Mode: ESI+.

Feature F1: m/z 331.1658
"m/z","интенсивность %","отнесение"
"81.070","12","C6H9+"
"91.054","10","C7H7+"
"93.070","10","C7H9+"
"95.086","13","C7H11+"
"105.070","13","C8H9+"
"107.086","12","C8H11+"
"109.065","9","C7H9O+"
"109.102","9","C8H13+"
"113.060","30","C6H9O2+"
"119.086","15","C9H11+"
"121.101","10","C9H13+"
"123.081","11","C8H11O+"
"133.101","13","C10H13+"
"143.086","11","C11H11+"
"145.101","12","C11H13+"
"151.075","9","C9H11O2+"
"157.102","14","C12H13+"
"171.117","10","C13H15+"
"183.117","12","C14H15+"
"189.091","10","C12H13O2+"
"197.133","11","C15H17+"
"203.107","9","C13H15O2+"
"211.112","12","C15H15O+"
"211.149","10","C16H19+"
"225.129","11",""
"229.135","100","C14H17N2O+"
"239.107","10","C16H15O2+"
"253.122","10","C17H17O2+"
"255.149","10","C16H19N2O+"
"257.128","27","C15H17N2O2+"
"271.143","36",""
"285.149","9",""
"285.185","10",""
"299.137","25",""
"303.170","63","C17H23N2O3+"
"313.180","17",""
Result: Tentative composition C18H23N2O4+. It comes off at 8.6 min.

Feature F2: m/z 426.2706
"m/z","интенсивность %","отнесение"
"81.070","9","C6H9+"
"83.086","9","C6H11+"
"91.054","9","C7H7+"
"95.086","10","C7H11+"
"99.044","11","C5H7O2+"
"101.060","11","C5H9O2+"
"109.065","10","C7H9O+"
"115.076","12","C6H11O2+"
"117.055","100","C5H9O3+"
"119.086","13","C9H11+"
"131.086","11","C10H11+"
"133.101","12","C10H13+"
"135.081","11","C9H11O+"
"143.107","17","C8H15O2+"
"159.081","9","C11H11O+"
"159.117","10","C12H15+"
"161.081","10","C7H13O4+"
"171.117","10","C13H15+"
"177.091","9","C11H13O2+"
"205.086","10","C12H13O3+"
"253.123","11",""
"257.118","9",""
"271.133","15",""
"285.149","10",""
"299.128","13",""
"299.165","11",""
"313.180","10",""
"317.138","14",""
"331.154","20",""
"331.191","10",""
"349.165","13",""
"359.152","15",""
"359.187","16",""
"377.157","23",""
"377.204","12",""
"391.171","10",""
Result: C19H40NO9+; most likely C19H36O9 as [M+NH4]+. No structure assigned. It comes off at 8.6 min.

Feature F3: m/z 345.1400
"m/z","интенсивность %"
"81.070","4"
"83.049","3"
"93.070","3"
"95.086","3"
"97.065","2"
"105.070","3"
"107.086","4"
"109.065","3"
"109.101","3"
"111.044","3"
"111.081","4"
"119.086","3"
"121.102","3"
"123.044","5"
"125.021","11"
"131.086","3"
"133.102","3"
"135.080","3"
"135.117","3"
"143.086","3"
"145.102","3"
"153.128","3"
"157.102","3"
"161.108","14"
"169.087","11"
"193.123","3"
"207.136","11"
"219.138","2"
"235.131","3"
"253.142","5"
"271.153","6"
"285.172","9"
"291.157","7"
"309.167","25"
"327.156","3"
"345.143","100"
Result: Small ions: 161.108 C10H13N2+, 145.102 C11H13+, 143.086 C11H11+, 135.117 C10H15+, 135.080 C9H11O+, 133.102 C10H13+, 131.086 C10H11+, 123.044 C7H7O2+, 121.102 C9H13+, 119.086 C9H11+, 111.081 C7H11O+, 111.044 C6H7O2+, 109.101 C8H13+, 109.065 C7H9O+, 107.086 C8H11+, 105.070 C8H9+, 97.065 C6H9O+, 95.086 C7H11+, 93.070 C7H9+, 83.049 C5H7O+, 81.070 C6H9+. It comes off at 8.6 min.

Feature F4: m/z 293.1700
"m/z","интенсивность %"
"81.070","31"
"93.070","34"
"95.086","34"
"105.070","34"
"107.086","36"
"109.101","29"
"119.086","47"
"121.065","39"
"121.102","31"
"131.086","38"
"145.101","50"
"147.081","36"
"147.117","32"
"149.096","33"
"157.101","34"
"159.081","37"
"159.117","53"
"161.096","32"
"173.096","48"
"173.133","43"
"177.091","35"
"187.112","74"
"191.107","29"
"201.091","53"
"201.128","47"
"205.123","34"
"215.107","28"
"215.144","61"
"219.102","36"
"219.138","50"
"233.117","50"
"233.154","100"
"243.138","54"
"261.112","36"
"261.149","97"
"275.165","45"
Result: Small ions: 173.133 C13H17+, 159.117 C12H15+, 157.101 C12H13+, 149.096 C10H13O+, 147.117 C11H15+, 145.101 C11H13+, 131.086 C10H11+, 121.102 C9H13+, 121.065 C8H9O+, 119.086 C9H11+, 109.101 C8H13+, 107.086 C8H11+, 105.070 C8H9+, 95.086 C7H11+, 93.070 C7H9+, 81.070 C6H9+. It comes off at 8.7 min.

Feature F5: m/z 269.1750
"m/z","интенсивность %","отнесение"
"83.049","8","C5H7O+"
"111.044","100","C6H7O2+"
"119.086","7","C9H11+"
"121.101","14","C9H13+"
"133.101","4","C10H13+"
"143.070","7","C7H11O3+"
"157.101","5","C12H13+"
"159.117","15","C12H15+"
"173.133","5","C13H17+"
"183.117","5","C14H15+"
"201.128","6","C14H17O+"
"219.138","10","C14H19O2+"
"233.154","6","C15H21O2+"
Result: C15H25O4+; most likely C15H24O4 as [M+H]+. No structure assigned. It comes off at 8.6 min.

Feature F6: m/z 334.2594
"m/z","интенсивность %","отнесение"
"79.055","37","C6H7+"
"81.070","52","C6H9+"
"83.086","36","C6H11+"
"85.101","42","C6H13+"
"91.054","31","C7H7+"
"93.070","54","C7H9+"
"95.086","80","C7H11+"
"97.065","35","C6H9O+"
"105.070","33","C8H9+"
"107.086","63","C8H11+"
"109.101","51","C8H13+"
"111.081","41","C7H11O+"
"113.096","77","C7H13O+"
"116.071","42",""
"119.086","73","C9H11+"
"121.102","63","C9H13+"
"133.102","57","C10H13+"
"135.117","44","C10H15+"
"137.096","48","C9H13O+"
"143.070","35","C7H11O3+"
"147.117","37","C11H15+"
"151.112","51","C10H15O+"
"157.086","44","C8H13O3+"
"157.102","38","C12H13+"
"161.097","33","C11H13O+"
"165.092","40","C10H13O2+"
"175.112","36","C12H15O+"
"177.164","43","C13H21+"
"195.174","43",""
"203.180","59","C15H23+"
"221.191","32","C15H25O+"
"249.149","60",""
"249.186","97","C16H25O2+"
"281.212","100","C17H29O3+"
"302.142","34",""
"317.174","73",""
Result: Tentative composition C17H36NO5+. It comes off at 8.5 min.

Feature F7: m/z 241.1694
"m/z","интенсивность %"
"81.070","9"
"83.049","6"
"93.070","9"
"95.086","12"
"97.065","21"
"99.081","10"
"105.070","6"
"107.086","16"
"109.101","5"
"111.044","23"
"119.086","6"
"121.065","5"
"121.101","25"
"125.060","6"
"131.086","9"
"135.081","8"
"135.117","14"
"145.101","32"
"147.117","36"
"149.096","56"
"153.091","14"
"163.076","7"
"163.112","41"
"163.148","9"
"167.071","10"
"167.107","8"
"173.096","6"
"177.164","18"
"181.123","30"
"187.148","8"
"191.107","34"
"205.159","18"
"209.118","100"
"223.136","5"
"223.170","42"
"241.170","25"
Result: Small ions: 163.148 C12H19+, 147.117 C11H15+, 145.101 C11H13+, 135.117 C10H15+, 131.086 C10H11+, 121.101 C9H13+, 119.086 C9H11+, 107.086 C8H11+, 105.070 C8H9+, 95.086 C7H11+, 93.070 C7H9+, 81.070 C6H9+. It comes off at 8.5 min.

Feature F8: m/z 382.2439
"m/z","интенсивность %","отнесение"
"81.070","9","C6H9+"
"89.060","100","C4H9O2+"
"93.070","5","C7H9+"
"95.086","5","C7H11+"
"97.065","4","C6H9O+"
"97.101","6","C7H13+"
"99.044","4","C5H7O2+"
"111.117","7","C8H15+"
"117.055","29","C5H9O3+"
"121.101","14","C9H13+"
"133.086","40","C6H13O3+"
"139.112","60","C9H15O+"
"143.107","6","C8H15O2+"
"171.138","46","C10H19O2+"
"177.112","42","C8H17O4+"
"183.138","30","C11H19O2+"
"333.228","25",""
Result: C17H36NO8+; most likely C17H32O8 as [M+NH4]+. No structure assigned. Class: Carboxylic acids and derivatives. This scan alone may not settle the call. It comes off at 8.5 min.

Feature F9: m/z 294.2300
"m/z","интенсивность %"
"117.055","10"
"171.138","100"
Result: No annotation. It comes off at 8.7 min.

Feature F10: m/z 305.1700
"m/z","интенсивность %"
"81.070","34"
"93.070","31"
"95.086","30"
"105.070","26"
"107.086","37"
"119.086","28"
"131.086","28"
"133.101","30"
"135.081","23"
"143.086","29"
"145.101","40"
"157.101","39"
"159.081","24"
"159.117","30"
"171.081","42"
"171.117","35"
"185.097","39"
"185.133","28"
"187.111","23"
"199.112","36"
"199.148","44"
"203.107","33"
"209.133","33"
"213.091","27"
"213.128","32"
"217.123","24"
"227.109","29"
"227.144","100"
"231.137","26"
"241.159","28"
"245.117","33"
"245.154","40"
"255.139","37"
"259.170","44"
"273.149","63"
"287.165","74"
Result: Small ions: 171.117 C13H15+, 159.117 C12H15+, 157.101 C12H13+, 145.101 C11H13+, 143.086 C11H11+, 135.081 C9H11O+, 133.101 C10H13+, 131.086 C10H11+, 119.086 C9H11+, 107.086 C8H11+, 105.070 C8H9+, 95.086 C7H11+, 93.070 C7H9+, 81.070 C6H9+. It comes off at 8.4 min.

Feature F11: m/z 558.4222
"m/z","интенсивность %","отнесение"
"87.044","22","C4H7O2+"
"89.060","13","C4H9O2+"
"99.081","5","C6H11O+"
"101.096","4","C6H13O+"
"109.065","4","C7H9O+"
"113.060","5","C6H9O2+"
"115.076","19","C6H11O2+"
"117.091","100","C6H13O2+"
"119.086","4","C9H11+"
"131.071","5","C6H11O3+"
"133.086","8","C6H13O3+"
"164.107","6","C10H14NO+"
"175.133","43","C9H19O3+"
"202.065","6",""
"219.188","39",""
"220.191","16",""
"233.175","16","C12H25O4+"
"447.349","8",""
Result: [M+NH4]+ of C27H56O10; a weak lead is PPG (9), CC(O)COC(C)COC(C)COC(C)COC(C)COC(C)COC(C)COC(C)COC(C)CO or something close to it. It comes off at 8.5 min.
Structure candidates for C27H56O10 [M+NH4]+, most likely first: PPG (9), CC(O)COC(C)COC(C)COC(C)COC(C)COC(C)COC(C)COC(C)COC(C)CO, p=34%; none of these, p=66%

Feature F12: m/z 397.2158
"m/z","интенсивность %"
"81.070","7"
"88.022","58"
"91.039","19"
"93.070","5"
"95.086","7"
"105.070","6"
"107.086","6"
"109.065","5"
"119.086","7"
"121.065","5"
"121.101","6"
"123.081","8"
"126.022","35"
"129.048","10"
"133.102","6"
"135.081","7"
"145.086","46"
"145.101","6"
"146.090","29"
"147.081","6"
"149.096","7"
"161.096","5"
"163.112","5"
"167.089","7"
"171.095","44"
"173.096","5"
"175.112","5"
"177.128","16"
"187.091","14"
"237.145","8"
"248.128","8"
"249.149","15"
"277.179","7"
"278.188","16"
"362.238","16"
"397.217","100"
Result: Small ions: 163.112 C11H15O+, 149.096 C10H13O+, 145.101 C11H13+, 145.086 C7H13O3+, 135.081 C9H11O+, 133.102 C10H13+, 123.081 C8H11O+, 121.101 C9H13+, 121.065 C8H9O+, 119.086 C9H11+, 109.065 C7H9O+, 107.086 C8H11+, 105.070 C8H9+, 95.086 C7H11+, 93.070 C7H9+, 91.039 C3H7O3+, 81.070 C6H9+. Candidate ion formulas, none certain: C20H33N2O4S+ (score 0.43, explains 85%). It comes off at 8.5 min.

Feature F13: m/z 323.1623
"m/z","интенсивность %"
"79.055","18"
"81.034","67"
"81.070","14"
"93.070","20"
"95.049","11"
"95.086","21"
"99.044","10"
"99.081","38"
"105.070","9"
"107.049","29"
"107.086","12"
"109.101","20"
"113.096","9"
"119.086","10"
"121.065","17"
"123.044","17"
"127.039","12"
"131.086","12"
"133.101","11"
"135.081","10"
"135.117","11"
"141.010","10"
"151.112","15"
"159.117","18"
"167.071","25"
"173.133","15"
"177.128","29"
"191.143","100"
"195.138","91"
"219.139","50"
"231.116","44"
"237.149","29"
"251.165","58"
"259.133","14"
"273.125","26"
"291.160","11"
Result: Small ions: 173.133 C13H17+, 159.117 C12H15+, 151.112 C10H15O+, 135.117 C10H15+, 135.081 C9H11O+, 133.101 C10H13+, 131.086 C10H11+, 127.039 C6H7O3+, 123.044 C7H7O2+, 121.065 C8H9O+, 119.086 C9H11+, 113.096 C7H13O+, 109.101 C8H13+, 107.086 C8H11+, 107.049 C7H7O+, 105.070 C8H9+, 99.081 C6H11O+, 99.044 C5H7O2+, 95.086 C7H11+, 95.049 C6H7O+, 93.070 C7H9+, 81.070 C6H9+, 81.034 C5H5O+, 79.055 C6H7+. Candidate ion formulas, none certain: C14H28O6P+ (score 0.20, explains 88%); C19H24NaO3+ (score 0.09, explains 94%). It comes off at 8.6 min.

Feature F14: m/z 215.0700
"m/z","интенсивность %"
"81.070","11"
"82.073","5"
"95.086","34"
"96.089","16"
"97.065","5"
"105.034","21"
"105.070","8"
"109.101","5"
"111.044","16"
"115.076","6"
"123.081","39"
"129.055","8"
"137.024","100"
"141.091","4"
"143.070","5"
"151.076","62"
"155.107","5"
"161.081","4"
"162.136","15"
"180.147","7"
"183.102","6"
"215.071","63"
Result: C13H11O3+; most likely C13H10O3 as [M+H]+. No structure assigned. It comes off at 8.5 min.

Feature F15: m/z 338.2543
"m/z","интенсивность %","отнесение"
"83.086","12","C6H11+"
"89.060","7","C4H9O2+"
"111.081","5","C7H11O+"
"117.055","100","C5H9O3+"
"133.086","11","C6H13O3+"
"139.112","5","C9H15O+"
"143.107","27","C8H15O2+"
"161.081","19","C7H13O4+"
"171.138","5","C10H19O2+"
"306.214","4",""
Result: C16H36NO6+; most likely C16H32O6 as [M+NH4]+. No structure assigned. It comes off at 8.5 min.

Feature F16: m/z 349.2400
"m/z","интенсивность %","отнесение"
"105.070","2","C8H9+"
"107.086","2","C8H11+"
"113.060","40","C6H9O2+"
"114.063","23",""
"119.086","2","C9H11+"
"145.101","2","C11H13+"
"205.123","2","C13H17O2+"
"207.138","2","C13H19O2+"
"317.211","6","C20H29O3+"
"331.192","2",""
"349.238","100","C21H33O4+ precursor"
Result: Tentative composition C21H33O4+. It comes off at 8.6 min.

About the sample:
Source given for the study: environmental samples
Acquired on: Q Exactive
Material: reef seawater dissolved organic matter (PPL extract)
Setting: coral reef, Moorea
Extract: solid-phase extraction (PPL)
Dataset: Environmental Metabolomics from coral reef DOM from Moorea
